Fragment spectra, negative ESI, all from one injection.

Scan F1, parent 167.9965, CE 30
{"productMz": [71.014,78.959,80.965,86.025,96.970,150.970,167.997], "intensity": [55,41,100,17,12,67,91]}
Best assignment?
Likely cysteic acid, NC(CS(=O)(=O)O)C(=O)O (C3H7NO5S, [M-H]-). Class: Carboxylic acids and derivatives. (p = 0.79). RT = 498 s.
Peaks: 71.014 C3H3O2- loss of H3NO3S; 80.965 HO3S- loss of C3H5NO2; 86.025 C3H4NO2- loss of H2O3S; 150.970 C3H3O5S- loss of NH3; 167.997 C3H6NO5S- (precursor)
Ranked candidates for C3H7NO5S [M-H]-: cysteic acid, NC(CS(=O)(=O)O)C(=O)O 0.79; other 0.21

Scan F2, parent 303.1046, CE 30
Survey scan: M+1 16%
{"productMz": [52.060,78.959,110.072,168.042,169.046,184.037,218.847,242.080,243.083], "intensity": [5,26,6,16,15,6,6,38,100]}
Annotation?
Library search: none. Formula: undetermined. Neutral losses: C2H4O2 to 243.083. RT = 477 s

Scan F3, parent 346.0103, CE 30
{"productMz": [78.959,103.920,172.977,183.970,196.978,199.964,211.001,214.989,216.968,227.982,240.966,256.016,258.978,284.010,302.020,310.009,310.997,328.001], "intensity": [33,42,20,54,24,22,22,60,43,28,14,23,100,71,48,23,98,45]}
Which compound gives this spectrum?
Probably not a sample metabolite as such: iron adduct ion, FeC10H14N2O8-. (p = 0.52). RT = 467 s

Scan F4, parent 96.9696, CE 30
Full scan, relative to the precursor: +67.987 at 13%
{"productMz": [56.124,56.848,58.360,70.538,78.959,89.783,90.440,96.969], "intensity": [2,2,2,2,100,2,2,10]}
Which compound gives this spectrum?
Composition CH2ClO3-; not identified further. A better scan would help confirm this. (p = 0.91). RT = 457 s.
Peaks: 78.959 CClO2- loss of H2O; 96.969 CH2ClO3- (precursor)
Ranked candidates for CH3ClO3 [M-H]-: chloromethanetriol, OC(O)(O)Cl 0.18; other 0.82

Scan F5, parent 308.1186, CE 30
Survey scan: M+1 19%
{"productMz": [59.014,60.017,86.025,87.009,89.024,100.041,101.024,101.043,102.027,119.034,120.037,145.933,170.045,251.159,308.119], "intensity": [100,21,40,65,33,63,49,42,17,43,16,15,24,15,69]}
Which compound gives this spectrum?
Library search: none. Formula: undetermined. RT = 543 s

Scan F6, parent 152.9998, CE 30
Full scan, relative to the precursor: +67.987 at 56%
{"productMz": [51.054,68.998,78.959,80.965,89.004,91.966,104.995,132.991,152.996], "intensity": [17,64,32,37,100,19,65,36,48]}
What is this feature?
Tentative composition C4H3F2O4-. RT = 499 s

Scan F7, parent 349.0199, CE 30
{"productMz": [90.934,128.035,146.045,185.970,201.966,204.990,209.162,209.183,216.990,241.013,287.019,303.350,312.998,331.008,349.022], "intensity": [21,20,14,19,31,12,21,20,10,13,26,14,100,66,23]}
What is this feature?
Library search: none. Formula: undetermined. Neutral losses: H2O to 331.008, 2 H2O to 312.998. RT = 469 s

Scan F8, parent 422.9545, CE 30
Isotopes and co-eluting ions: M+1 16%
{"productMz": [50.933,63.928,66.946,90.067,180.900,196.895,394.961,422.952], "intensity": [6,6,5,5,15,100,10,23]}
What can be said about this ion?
Likely inorganic or metal-containing ion. (p = 0.80). RT = 505 s

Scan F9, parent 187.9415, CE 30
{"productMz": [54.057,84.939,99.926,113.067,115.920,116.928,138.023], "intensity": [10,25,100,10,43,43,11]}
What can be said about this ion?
Likely inorganic or metal-containing ion. (p = 0.80). RT = 496 s

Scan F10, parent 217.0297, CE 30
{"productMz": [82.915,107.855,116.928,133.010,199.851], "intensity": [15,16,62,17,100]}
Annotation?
Likely inorganic or metal-containing ion. (p = 0.65). RT = 500 s

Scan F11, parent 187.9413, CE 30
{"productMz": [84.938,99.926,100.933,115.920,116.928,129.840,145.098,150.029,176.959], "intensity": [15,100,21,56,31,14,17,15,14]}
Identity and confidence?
Likely inorganic or metal-containing ion. (p = 0.80). RT = 470 s

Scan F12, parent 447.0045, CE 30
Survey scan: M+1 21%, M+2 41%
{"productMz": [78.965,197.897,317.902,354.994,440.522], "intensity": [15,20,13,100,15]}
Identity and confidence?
Likely inorganic or metal-containing ion. (p = 0.65). RT = 497 s

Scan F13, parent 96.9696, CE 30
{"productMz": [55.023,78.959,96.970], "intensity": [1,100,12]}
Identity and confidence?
Tentative composition CH2ClO3-. A better scan would help confirm this. (p = 0.87). RT = 498 s.
Peaks: 78.959 CClO2- loss of H2O; 96.970 CH2ClO3- (precursor)
Ranked candidates for CH3ClO3 [M-H]-: chloromethanetriol, OC(O)(O)Cl 0.27; other 0.73

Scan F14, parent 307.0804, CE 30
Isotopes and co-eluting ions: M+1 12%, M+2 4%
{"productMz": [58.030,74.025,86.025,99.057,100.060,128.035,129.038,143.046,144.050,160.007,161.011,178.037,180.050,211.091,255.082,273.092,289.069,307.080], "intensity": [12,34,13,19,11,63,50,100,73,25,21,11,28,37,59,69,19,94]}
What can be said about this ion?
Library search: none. Formula: undetermined. Neutral losses: H2O to 289.069, H2S to 273.092, C5H7NO3 to 178.037. RT = 500 s

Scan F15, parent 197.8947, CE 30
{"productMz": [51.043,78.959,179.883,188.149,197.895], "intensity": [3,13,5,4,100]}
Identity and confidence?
Likely inorganic or metal-containing ion. (p = 0.65). RT = 519 s

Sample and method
Acquired on: Thermo Q Exactive HF hybrid Orbitrap
Run type: pooled QC
Sample: chromatography: HILIC; XBridge BEH Amide (100 x 2.1mm,2.5um); material: HEK cells
Study: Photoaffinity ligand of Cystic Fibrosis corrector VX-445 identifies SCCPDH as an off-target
